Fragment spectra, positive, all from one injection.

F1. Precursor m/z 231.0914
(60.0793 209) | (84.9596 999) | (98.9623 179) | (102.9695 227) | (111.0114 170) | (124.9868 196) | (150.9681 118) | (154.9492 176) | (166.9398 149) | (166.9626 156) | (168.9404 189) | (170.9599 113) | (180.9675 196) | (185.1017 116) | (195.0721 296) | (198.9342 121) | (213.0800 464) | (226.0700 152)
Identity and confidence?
Mass differences fit H2O to 213.0800. No formula scored well. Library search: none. Retention 8.5 min.

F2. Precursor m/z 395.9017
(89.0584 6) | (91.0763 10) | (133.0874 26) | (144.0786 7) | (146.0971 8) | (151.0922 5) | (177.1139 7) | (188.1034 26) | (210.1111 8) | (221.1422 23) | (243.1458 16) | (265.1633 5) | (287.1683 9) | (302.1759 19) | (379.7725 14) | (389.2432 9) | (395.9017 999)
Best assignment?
No formula scored well. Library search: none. Retention 11.6 min.

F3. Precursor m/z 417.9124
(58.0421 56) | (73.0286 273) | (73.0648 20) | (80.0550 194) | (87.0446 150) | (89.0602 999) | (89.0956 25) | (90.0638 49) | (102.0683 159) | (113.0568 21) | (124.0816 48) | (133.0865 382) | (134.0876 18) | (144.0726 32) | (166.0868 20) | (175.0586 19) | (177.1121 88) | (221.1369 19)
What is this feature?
No formula scored well. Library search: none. Retention 11.7 min.

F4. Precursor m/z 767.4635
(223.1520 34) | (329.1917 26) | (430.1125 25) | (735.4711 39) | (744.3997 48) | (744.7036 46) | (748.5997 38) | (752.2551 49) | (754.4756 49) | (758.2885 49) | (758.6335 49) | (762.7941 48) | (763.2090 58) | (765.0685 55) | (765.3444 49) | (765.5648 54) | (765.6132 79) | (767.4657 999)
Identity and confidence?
Tentative composition C34H71O18+. Another ion of the same compound would help confirm this. Retention 10.3 min.

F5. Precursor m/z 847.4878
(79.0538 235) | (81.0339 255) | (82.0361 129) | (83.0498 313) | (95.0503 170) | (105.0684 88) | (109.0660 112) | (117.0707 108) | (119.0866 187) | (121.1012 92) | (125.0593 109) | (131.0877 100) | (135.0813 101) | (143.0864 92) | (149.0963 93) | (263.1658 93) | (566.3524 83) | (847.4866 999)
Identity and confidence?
No formula scored well. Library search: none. Retention 11.2 min.

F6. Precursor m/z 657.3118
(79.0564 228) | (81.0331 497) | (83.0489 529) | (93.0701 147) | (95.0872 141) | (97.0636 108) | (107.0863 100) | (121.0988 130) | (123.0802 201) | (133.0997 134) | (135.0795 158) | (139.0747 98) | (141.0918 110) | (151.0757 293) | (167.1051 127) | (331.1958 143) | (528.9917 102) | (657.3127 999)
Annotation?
Tentative composition C27H54KO15+. Another ion of the same compound would help confirm this. (p = 0.68). Retention 10.0 min.
Fragment ions: m/z 81.0331 C5H5O+; m/z 83.0489 C5H7O+; m/z 93.0701 C7H9+; m/z 97.0636 C6H9O+; m/z 107.0863 C8H11+; m/z 123.0802 C8H11O+; m/z 135.0795 C9H11O+; m/z 139.0747 C8H11O2+; m/z 141.0918 C8H13O2+; m/z 151.0757 C9H11O2+; m/z 657.3127 precursor

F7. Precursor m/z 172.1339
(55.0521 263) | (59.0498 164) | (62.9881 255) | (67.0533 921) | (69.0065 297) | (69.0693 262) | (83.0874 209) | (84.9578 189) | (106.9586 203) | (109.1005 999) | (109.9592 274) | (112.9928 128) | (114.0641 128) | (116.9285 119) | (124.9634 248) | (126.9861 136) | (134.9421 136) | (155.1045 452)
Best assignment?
The ion is C9H18NO2+. Retention 8.6 min.

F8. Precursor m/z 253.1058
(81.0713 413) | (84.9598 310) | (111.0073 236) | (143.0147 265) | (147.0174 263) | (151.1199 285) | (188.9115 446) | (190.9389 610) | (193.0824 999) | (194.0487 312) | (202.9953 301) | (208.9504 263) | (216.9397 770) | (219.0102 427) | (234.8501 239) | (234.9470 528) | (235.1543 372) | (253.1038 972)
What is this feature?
No formula scored well. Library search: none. Retention 9.0 min.

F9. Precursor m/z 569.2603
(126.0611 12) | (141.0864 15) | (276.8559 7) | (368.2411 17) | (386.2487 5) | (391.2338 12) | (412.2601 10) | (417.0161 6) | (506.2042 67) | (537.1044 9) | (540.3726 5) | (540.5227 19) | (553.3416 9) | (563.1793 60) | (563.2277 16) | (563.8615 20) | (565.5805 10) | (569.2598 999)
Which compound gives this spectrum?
Tentative composition C23H46KO13+. Another ion of the same compound would help confirm this. Retention 9.4 min.

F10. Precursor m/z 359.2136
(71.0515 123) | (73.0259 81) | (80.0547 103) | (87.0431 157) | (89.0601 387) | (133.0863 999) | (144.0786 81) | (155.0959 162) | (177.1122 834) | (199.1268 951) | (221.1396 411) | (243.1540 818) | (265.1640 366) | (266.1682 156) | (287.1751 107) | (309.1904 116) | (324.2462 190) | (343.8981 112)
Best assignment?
No formula scored well. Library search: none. Retention 11.3 min.

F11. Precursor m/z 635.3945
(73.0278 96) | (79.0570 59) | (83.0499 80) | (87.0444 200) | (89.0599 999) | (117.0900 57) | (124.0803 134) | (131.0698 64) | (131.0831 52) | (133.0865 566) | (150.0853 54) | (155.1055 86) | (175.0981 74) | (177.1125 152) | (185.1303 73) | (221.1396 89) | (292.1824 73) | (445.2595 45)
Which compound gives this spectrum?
No formula scored well. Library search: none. Retention 11.8 min.

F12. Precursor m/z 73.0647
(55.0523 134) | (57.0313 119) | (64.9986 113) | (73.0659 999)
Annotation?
Ion C4H9O+, likely [M+H]+ of C4H8O; structure open. Retention 10.0 min.

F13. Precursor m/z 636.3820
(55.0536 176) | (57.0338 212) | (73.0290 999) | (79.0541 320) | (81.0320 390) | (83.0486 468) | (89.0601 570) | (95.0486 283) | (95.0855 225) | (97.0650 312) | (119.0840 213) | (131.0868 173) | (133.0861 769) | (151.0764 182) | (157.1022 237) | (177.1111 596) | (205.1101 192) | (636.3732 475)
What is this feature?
Ion C27H58NO15+, likely [M+NH4]+ of C27H54O15; structure open. (p = 0.74). Retention 9.9 min.
Structure candidates for C27H54O15 [M+NH4]+, most likely first: O=C(O)CCOCCOCCOCCOCCOCCOCCOCCOCCOCCOCCOCCOCCO: 0.43; none of these: 0.57
Fragment ions: m/z 55.0536 C4H7+; m/z 57.0338 C3H5O+; m/z 73.0290 C3H5O2+; m/z 79.0541 C6H7+; m/z 83.0486 C5H7O+; m/z 89.0601 C4H9O2+; m/z 95.0486 C6H7O+; m/z 95.0855 C7H11+; m/z 97.0650 C6H9O+; m/z 131.0868 C10H11+; m/z 133.0861 C6H13O3+; m/z 151.0764 C9H11O2+; m/z 157.1022 C12H13+; m/z 177.1111 C8H17O4+; m/z 636.3732 precursor

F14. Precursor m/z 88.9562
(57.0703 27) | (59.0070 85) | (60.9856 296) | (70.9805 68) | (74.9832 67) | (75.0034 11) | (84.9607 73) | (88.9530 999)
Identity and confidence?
Reads as inorganic or metal-containing ion. (p = 0.80). Retention 8.5 min.

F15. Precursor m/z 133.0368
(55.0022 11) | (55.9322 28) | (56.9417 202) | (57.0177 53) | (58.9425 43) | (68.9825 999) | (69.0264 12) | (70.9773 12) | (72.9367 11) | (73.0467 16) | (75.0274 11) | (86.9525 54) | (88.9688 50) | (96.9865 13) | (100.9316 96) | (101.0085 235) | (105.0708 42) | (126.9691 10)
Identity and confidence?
Likely magnesium adduct ion: MgC3H9O4+. (p = 0.74). Retention 10.2 min.

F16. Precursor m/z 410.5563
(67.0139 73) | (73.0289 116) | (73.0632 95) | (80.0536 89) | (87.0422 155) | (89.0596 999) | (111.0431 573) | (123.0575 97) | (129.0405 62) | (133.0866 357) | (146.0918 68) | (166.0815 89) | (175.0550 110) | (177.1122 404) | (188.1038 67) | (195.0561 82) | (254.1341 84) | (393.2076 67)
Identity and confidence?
No formula scored well. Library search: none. Retention 11.6 min.

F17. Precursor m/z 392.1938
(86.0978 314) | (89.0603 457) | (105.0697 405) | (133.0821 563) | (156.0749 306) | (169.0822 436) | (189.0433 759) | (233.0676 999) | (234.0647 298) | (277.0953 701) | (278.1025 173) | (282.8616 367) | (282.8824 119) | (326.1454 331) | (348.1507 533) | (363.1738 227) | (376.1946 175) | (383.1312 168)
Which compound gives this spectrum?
No formula scored well. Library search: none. Retention 10.1 min.

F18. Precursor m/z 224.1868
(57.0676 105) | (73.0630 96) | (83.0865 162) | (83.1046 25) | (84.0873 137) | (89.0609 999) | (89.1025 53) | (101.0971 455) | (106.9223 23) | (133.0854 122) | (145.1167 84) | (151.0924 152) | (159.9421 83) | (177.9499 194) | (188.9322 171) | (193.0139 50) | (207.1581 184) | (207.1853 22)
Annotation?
Likely Triethylene glycol monobutyl ether, CCCCOCCOCCOCCO (C10H22O4, [M+NH4]+). Likely class: Organooxygen compounds. A better scan would help confirm this. (p = 0.71). Retention 10.5 min.
Structure candidates for C10H22O4 [M+NH4]+, most likely first: Triethylene glycol monobutyl ether, CCCCOCCOCCOCCO: 0.71; none of these: 0.29
Fragment ions: m/z 83.0865 C6H11+ loss of C4H15NO4; m/z 89.0609 C4H9O2+ from *CCOCCO; m/z 101.0971 C6H13O+ from *CCOCCCC; m/z 207.1581 C10H23O4+ loss of NH3

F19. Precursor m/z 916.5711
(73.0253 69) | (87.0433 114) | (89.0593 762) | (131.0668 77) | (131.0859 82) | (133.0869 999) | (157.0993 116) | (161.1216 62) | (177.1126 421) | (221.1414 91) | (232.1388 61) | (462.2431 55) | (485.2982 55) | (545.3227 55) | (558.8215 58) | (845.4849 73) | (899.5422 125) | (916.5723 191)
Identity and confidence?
Tentative composition C40H86NO21+. Likely class: Organooxygen compounds. (p = 0.63). Retention 10.8 min.
Structure candidates for C40H82O21 [M+NH4]+, most likely first: OCCOCCOCCOCCOCCOCCOCCOCCOCCOCCOCCOCCOCCOCCOCCOCCOCCOCCOCCOCCO: 0.47; none of these: 0.53
Fragment ions: m/z 87.0433 C4H7O2+; m/z 89.0593 C4H9O2+; m/z 131.0859 C10H11+; m/z 133.0869 C6H13O3+; m/z 177.1126 C8H17O4+; m/z 462.2431 C32H32NO2+; m/z 485.2982 C22H45O11+; m/z 899.5422 C40H83O21+ loss of NH3; m/z 916.5723 precursor

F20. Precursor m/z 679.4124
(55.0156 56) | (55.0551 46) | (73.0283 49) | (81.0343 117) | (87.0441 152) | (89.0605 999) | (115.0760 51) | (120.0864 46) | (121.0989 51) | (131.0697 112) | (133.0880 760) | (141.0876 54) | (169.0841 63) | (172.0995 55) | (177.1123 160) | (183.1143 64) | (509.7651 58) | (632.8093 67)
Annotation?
Likely HO-PEG15-OH, OCCOCCOCCOCCOCCOCCOCCOCCOCCOCCOCCOCCOCCOCCOCCO (C30H62O16, [M+H]+). Likely class: Organooxygen compounds. (p = 0.90). Retention 9.9 min.
Structure candidates for C30H62O16 [M+H]+, most likely first: HO-PEG15-OH, OCCOCCOCCOCCOCCOCCOCCOCCOCCOCCOCCOCCOCCOCCOCCO: 0.90; none of these: 0.10
Fragment ions: m/z 55.0551 C4H7+; m/z 73.0283 C3H5O2+; m/z 81.0343 C5H5O+; m/z 87.0441 C4H7O2+; m/z 89.0605 C4H9O2+ from *CCOCCO; m/z 115.0760 C6H11O2+; m/z 131.0697 C6H11O3+; m/z 177.1123 C8H17O4+ from *CCOCCOCCOCCO

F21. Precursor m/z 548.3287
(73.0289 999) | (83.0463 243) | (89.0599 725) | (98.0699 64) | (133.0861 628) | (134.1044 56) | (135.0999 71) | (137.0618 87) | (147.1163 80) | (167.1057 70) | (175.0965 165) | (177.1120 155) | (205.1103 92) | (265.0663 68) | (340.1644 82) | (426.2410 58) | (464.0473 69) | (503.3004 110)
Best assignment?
Ion C23H50NO13+, likely [M+NH4]+ of C23H46O13; structure open. (p = 0.82). Retention 9.4 min.
Structure candidates for C23H46O13 [M+NH4]+, most likely first: O=COCCOCCOCCOCCOCCOCCOCCOCCOCCOCCOCCO (in silico): 0.20; none of these: 0.80
Fragment ions: m/z 73.0289 C3H5O2+; m/z 89.0599 C4H9O2+; m/z 133.0861 C6H13O3+; m/z 147.1163 C11H15+; m/z 167.1057 C10H15O2+; m/z 175.0965 C8H15O4+; m/z 177.1120 C8H17O4+

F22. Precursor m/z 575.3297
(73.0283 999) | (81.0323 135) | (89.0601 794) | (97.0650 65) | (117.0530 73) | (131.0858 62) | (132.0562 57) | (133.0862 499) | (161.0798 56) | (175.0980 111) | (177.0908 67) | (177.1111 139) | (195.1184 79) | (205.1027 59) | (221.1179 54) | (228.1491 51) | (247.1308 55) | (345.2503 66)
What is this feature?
Ion C25H51O14+, likely [M+H]+ of C25H50O14; structure open. Likely class: Carboxylic acids and derivatives. (p = 0.88). Retention 9.7 min.
Structure candidates for C25H50O14 [M+H]+, most likely first: O=COCCOCCOCCOCCOCCOCCOCCOCCOCCOCCOCCOCCO (in silico): 0.16; O=C(O)CCOCCOCCOCCOCCOCCOCCOCCOCCOCCOCCOCCO: 0.06; COC(=O)COCCOCCOCCOCCOCCOCCOCCOCCOCCOCCOCCO: 0.04; none of these: 0.74
Fragment ions: m/z 73.0283 C3H5O2+; m/z 81.0323 C5H5O+; m/z 89.0601 C4H9O2+; m/z 97.0650 C6H9O+; m/z 131.0858 C10H11+; m/z 133.0862 C6H13O3+; m/z 161.0798 C7H13O4+; m/z 175.0980 C8H15O4+; m/z 177.0908 C11H13O2+; m/z 177.1111 C8H17O4+; m/z 195.1184 C15H15+; m/z 205.1027 C16H13+; m/z 221.1179 C13H17O3+

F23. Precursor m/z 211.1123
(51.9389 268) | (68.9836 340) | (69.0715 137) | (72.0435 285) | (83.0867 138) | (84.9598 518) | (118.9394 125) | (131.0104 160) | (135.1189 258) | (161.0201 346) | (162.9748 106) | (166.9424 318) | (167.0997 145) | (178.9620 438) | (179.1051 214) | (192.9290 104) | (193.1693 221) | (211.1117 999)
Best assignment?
No formula scored well. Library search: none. Retention 9.5 min.

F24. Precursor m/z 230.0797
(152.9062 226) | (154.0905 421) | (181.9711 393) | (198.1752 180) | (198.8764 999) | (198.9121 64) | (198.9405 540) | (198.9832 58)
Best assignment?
The ion is C11H13NNaO3+. Another ion of the same compound would help confirm this. Much of the strong signal is not assigned to this ion. Retention 8.7 min.

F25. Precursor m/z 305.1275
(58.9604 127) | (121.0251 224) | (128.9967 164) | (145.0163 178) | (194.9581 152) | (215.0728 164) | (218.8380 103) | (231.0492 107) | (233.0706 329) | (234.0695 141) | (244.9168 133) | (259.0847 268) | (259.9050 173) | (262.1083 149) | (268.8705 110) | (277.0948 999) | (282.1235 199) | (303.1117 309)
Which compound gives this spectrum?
Mass differences fit C2H4 to 277.0948, C2H6O to 259.0847. No formula scored well. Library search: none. Retention 8.8 min.

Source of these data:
Organism or sample type: Mus musculus
Acquired on: 6545 Q-TOF LC/MS
Health: ARDS
Material: bronchoalveolar lavage fluid
Extract: chloroform-methanol-water (1:3:1)
Latitude and longitude as deposited: 40.00 N, 83.02 W
Treatment: ARDS, LPS
Title: Untargeted metabolomics of mice BALF (treatment of ARDS with EVs) (POS mode 1E4 1E3)
